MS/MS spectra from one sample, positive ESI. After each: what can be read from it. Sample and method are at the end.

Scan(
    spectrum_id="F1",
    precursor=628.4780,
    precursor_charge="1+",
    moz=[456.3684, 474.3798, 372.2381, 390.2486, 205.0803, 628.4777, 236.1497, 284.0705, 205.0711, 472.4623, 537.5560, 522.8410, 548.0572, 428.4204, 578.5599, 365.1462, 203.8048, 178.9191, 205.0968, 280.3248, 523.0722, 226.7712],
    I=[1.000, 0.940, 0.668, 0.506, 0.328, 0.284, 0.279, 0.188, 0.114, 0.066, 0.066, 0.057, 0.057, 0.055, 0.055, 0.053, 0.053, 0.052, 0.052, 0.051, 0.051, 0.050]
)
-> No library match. Ranked ion formulas (unconfirmed): C35H66NO8+ 0.70. If C35H66NO8+: assigned ions: 474.3798 C26H52NO6+, 456.3684 C26H50NO5+, 390.2486 C19H36NO7+, 372.2381 C19H34NO6+, 236.1497 C10H22NO5+. Eluted at 1923 s.

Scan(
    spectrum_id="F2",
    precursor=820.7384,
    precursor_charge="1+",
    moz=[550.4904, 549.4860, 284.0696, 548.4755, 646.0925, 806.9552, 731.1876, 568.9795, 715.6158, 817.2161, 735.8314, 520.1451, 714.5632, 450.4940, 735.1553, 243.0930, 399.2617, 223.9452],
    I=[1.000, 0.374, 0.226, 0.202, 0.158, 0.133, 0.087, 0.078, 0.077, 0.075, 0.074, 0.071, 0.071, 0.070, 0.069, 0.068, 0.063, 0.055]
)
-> Ion formula C51H98NO6+; adduct and structure open. This scan alone may not settle the call. Eluted at 1883 s.

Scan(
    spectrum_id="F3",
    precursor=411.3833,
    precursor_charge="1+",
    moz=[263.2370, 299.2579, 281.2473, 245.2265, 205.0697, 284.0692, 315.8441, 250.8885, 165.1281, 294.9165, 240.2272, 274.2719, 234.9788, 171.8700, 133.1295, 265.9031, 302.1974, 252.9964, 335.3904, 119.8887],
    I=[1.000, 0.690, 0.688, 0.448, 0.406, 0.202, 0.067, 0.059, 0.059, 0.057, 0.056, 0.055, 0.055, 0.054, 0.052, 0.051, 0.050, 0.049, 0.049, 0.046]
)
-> Ion C26H51O3+, likely [M+H]+ of C26H50O3; structure open. Much of the strong signal is not assigned to this ion. Eluted at 1769 s.

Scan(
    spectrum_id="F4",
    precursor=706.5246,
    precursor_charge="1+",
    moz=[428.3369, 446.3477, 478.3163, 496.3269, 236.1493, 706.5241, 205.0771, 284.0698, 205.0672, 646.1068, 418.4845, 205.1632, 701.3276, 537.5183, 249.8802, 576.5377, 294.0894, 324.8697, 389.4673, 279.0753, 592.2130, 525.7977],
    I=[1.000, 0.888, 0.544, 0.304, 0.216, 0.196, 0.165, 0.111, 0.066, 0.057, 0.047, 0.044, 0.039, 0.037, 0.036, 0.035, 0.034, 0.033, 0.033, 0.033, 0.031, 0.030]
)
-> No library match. Ranked ion formulas (unconfirmed): C41H72NO8+ 0.77. If right, neutral C41H71NO8, [M+H]+. If C41H72NO8+: main product ions: 496.3269 C27H46NO7+, 478.3163 C27H44NO6+, 446.3477 C24H48NO6+, 428.3369 C24H46NO5+, 236.1493 C10H22NO5+. Eluted at 1988 s.

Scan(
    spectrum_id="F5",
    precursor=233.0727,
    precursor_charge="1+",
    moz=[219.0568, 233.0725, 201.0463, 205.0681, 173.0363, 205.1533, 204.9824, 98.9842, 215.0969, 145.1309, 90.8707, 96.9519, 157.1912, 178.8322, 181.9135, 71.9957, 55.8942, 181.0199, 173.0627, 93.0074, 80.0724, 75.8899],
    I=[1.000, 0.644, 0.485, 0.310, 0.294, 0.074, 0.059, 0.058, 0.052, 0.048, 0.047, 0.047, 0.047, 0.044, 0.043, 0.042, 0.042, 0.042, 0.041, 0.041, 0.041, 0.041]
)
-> Probably not a sample metabolite as such: calcium adduct ion, CaC11H15NO2+. Eluted at 476 s.

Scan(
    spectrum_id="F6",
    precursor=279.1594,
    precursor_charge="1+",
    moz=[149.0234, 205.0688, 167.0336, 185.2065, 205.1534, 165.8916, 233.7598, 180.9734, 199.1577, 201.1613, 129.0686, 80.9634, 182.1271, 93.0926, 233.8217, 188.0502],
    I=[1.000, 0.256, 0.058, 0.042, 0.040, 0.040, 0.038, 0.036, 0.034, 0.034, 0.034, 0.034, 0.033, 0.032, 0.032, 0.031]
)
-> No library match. Ranked ion formulas (unconfirmed): C16H23O4+ 0.12. Eluted at 1302 s.

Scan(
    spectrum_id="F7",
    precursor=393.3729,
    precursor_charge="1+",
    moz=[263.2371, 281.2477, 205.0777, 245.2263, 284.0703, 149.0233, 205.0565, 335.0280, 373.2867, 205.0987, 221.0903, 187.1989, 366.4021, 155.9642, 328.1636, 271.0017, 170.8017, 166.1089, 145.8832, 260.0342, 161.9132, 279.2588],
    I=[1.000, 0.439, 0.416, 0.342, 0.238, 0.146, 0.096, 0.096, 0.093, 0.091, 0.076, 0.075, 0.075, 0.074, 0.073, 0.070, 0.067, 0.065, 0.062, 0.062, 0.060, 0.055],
    ion=["C18H31O+", "C18H33O2+", "", "", "", "", "", "", "", "", "", "", "", "", "", "", "", "", "", "", "", ""]
)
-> Ion C26H49O2+, likely [M+H]+ of C26H48O2; structure open. Class: Fatty Acyls. Eluted at 1808 s.
Possible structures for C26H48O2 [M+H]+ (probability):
  octyl (9Z,12Z)-octadeca-9,12-dienoate, CCCCCC=CCC=CCCCCCCCC(=O)OCCCCCCCC (24%)
  2-ethylhexyl (9Z,12Z)-octadeca-9,12-dienoate, CCCCCC=CCC=CCCCCCCCC(=O)OCC(CC)CCCC (13%)
  6-methylheptyl (9Z,12Z)-octadeca-9,12-dienoate, CCCCCC=CCC=CCCCCCCCC(=O)OCCCCCC(C)C (11%)
  other (52%)

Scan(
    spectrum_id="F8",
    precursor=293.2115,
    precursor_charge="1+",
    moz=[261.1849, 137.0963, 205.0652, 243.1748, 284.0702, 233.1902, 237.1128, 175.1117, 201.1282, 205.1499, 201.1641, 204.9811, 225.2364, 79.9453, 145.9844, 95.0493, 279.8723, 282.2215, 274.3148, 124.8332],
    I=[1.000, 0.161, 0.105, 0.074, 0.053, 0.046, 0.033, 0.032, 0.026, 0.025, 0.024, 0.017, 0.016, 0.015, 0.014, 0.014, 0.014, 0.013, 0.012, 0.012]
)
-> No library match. Ranked ion formulas (unconfirmed): C18H29O3+ 0.49. Neutral losses: CH4O to 261.1849. Fragments with one fitting formula: 137.0963 C9H13O+. Eluted at 1167 s.

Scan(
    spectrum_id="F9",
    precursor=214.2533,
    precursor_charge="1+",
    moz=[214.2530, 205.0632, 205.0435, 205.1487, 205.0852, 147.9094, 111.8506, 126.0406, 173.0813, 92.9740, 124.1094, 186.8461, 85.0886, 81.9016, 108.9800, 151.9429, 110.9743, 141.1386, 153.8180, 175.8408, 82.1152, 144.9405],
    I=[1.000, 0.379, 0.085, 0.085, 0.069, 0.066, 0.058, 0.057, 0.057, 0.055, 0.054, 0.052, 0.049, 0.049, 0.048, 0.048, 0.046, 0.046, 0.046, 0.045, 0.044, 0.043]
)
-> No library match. No formula scored well. Eluted at 770 s.

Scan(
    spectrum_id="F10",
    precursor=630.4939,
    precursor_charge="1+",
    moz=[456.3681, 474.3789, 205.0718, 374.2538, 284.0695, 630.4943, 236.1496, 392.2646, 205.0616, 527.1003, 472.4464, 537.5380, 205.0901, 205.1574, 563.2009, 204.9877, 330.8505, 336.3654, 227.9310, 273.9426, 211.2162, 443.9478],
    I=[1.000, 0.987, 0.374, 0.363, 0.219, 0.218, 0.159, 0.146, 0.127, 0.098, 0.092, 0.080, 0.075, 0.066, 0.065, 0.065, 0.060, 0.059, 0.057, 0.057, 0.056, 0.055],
    ion=["C26H50NO5+", "C26H52NO6+", "", "C19H36NO6+", "", "C35H68NO8+ (precursor)", "C10H22NO5+", "C19H38NO7+", "", "", "", "", "", "", "", "", "", "", "", "", "", ""]
)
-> Best ion formula, uncertain: C35H68NO8+. Eluted at 1779 s.

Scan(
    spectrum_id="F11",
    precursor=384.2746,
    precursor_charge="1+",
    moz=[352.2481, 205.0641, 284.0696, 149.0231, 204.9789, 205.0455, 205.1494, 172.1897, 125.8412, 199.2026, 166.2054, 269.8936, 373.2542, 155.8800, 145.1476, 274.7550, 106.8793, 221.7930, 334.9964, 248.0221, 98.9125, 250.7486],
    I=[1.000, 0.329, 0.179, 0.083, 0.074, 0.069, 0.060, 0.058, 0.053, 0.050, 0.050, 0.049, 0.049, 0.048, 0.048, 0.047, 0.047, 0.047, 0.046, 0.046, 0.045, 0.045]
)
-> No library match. No formula scored well. Neutral losses: CH4O to 352.2481. Eluted at 707 s.

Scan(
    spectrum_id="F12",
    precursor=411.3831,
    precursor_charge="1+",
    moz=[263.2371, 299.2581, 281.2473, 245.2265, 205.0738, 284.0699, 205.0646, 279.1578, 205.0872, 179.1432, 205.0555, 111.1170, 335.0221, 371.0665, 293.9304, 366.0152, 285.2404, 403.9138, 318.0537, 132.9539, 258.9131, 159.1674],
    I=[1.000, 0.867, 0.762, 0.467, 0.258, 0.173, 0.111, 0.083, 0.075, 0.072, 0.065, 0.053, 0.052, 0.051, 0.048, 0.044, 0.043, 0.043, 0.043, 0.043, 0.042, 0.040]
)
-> Ion C26H51O3+, likely [M+H]+ of C26H50O3; structure open. Much of the strong signal is not assigned to this ion. Eluted at 1800 s.

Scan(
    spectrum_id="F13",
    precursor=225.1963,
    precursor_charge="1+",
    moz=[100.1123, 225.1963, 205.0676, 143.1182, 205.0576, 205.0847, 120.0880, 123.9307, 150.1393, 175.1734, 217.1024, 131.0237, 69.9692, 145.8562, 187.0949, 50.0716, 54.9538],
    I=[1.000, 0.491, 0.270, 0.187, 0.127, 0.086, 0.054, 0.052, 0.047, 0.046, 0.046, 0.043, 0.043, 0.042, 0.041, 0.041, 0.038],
    ion=["C6H14N+ from *NC1CCCCC1", "C13H25N2O+ (precursor)", "", "C7H15N2O+ from *NC(=O)NC1CCCCC1", "", "", "", "", "", "", "", "", "", "", "", "", ""]
)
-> Likely Dicyclohexylurea, O=C(NC1CCCCC1)NC1CCCCC1 (C13H24N2O, [M+H]+). Eluted at 632 s.
Possible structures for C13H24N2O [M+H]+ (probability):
  Dicyclohexylurea, O=C(NC1CCCCC1)NC1CCCCC1 (87%)
  other (13%)

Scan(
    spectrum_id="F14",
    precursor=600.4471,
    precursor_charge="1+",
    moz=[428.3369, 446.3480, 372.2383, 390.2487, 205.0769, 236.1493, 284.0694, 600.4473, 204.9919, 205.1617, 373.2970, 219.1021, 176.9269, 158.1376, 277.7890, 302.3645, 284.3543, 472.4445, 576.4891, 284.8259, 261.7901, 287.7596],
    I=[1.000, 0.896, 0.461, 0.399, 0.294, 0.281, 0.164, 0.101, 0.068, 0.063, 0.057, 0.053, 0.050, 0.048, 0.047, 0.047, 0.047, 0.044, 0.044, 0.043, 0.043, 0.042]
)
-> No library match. Ranked ion formulas (unconfirmed): C34H66NO3S2+ 0.60; C33H62NO8+ 0.40. If right, neutral C34H65NO3S2, [M+H]+. If C34H66NO3S2+: peaks explained: 446.3480 C25H52NOS2+, 428.3369 C25H50NS2+, 390.2487 C20H40NO2S2+, 372.2383 C20H38NOS2+, 236.1493 C11H26NS2+, 219.1021 C13H15O3+, 205.1617 C11H25OS+. Eluted at 1581 s.

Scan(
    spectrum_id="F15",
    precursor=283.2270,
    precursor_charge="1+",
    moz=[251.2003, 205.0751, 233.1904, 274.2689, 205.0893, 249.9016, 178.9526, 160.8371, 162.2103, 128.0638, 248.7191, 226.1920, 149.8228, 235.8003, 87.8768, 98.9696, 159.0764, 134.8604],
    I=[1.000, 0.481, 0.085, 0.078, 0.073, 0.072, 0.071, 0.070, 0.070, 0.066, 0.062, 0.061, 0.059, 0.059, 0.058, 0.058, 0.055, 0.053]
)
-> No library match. No formula scored well. Neutral losses: CH4O to 251.2003. Eluted at 1472 s.

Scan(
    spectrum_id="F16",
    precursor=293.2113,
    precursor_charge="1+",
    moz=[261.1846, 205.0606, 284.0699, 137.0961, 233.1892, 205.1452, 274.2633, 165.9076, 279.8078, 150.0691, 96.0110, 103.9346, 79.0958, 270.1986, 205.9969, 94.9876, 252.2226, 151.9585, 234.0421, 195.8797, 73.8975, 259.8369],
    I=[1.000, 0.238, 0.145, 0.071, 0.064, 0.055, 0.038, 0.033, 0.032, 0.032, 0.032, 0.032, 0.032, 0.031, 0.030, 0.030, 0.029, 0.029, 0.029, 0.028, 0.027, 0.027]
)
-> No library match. No formula scored well. Neutral losses: CH4O to 261.1846. Fragments with one fitting formula: 137.0961 C9H13O+. Eluted at 762 s.

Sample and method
Organism: Chlorella sorokiniana
MS platform: LTQ Orbitrap
Extract: methanol
Material: culture
Data set: Thesis - Chapter 3: Extraction Solvent
Accession: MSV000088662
